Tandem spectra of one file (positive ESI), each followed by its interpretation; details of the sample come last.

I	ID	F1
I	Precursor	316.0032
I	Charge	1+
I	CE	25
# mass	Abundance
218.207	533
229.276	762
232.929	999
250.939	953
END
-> Reads as inorganic or metal-containing ion. Retention time: 1439 s.

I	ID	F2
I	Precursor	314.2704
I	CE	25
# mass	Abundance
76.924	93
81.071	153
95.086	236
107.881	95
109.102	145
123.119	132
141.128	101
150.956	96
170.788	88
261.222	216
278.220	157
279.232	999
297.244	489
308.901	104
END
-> Composition C18H36NO3+; not identified further. The spectrum may be mixed. Retention time: 1439 s.

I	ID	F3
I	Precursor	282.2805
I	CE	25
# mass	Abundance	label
83.087	86	C6H11+ (loss of C12H25NO)
86.956	54
90.977	163
95.087	72	C7H11+ (loss of C11H25NO)
97.102	98	C7H13+ (loss of C11H23NO)
109.102	59	C8H13+ (loss of C10H23NO)
110.927	69
114.092	61	C6H12NO+ (loss of C12H24)
142.822	51
149.133	61	C11H17+ (loss of C7H19NO)
214.006	63
214.903	72
219.279	57
230.050	83
237.886	65
247.244	147	C18H31+ (loss of H2O + NH3)
265.254	120	C18H33O+ (loss of NH3)
282.280	999	C18H36NO+ precursor
END
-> Composition C18H36NO+; not identified further. Retention time: 1439 s.

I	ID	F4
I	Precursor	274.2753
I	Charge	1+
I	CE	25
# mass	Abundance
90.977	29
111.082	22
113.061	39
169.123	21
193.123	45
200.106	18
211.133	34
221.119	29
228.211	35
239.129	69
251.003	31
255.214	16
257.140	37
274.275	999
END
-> Tentative composition C16H36NO2+. The spectrum may be mixed. Retention time: 1440 s.

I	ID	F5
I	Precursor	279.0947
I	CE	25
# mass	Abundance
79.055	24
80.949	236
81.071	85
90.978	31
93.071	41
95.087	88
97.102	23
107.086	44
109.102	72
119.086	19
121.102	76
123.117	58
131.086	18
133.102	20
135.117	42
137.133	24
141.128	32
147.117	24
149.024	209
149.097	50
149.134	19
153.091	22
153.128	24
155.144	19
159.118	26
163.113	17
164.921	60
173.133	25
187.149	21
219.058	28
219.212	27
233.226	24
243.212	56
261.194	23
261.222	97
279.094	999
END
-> Tentative composition C18H16OP+. This spectrum alone may not be enough to confirm it. The spectrum may be mixed. Retention time: 1440 s.

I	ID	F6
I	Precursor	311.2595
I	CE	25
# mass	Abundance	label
81.071	461	C6H9+
83.087	171	C6H11+
93.071	186	C7H9+
95.087	406	C7H11+
99.081	145	C6H11O+
107.086	133	C8H11+
109.102	413	C8H13+
110.933	124
111.082	170	C7H11O+
117.071	120	C9H9+ (loss of C10H26O3)
119.086	172	C9H11+ (loss of C10H24O3)
121.102	260	C9H13+ (loss of C10H22O3)
123.082	162	C8H11O+ (loss of C11H24O2)
123.117	219	C9H15+ (loss of C10H20O3)
133.101	149	C10H13+ (loss of C9H22O3)
135.117	242	C10H15+ (loss of C9H20O3)
141.128	260	C9H17O+ (loss of C10H18O2)
143.072	120	C7H11O3+ (loss of C12H24)
161.133	157	C12H17+ (loss of C7H18O3)
164.921	570
165.092	115	C10H13O2+ (loss of C9H22O)
177.165	121	C13H21+ (loss of C6H14O3)
179.144	133	C12H19O+ (loss of C7H16O2)
183.138	166
193.159	128	C13H21O+ (loss of C6H14O2)
247.207	329
251.202	190	C16H27O2+ (loss of C3H8O)
257.191	197
265.217	167
275.201	859
279.233	460	C18H31O2+ (loss of CH4O)
293.212	999
311.259	325	C19H35O3+ precursor
END
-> Composition C19H35O3+; not identified further. A better scan would help confirm this. The spectrum may be mixed. Retention time: 1440 s.

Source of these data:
Source: Mus musculus
MS platform: Thermo Q Exactive Plus Orbitrap
Sample: time: 16 weeks; treatment: normal diet; material: liver; genotype: wild type; method: positive mode, reversed phase C18; chromatography: Reversed phase; ACQUITY UPLC CSH C18 (100 x 2.1mm,1.7um)
Project: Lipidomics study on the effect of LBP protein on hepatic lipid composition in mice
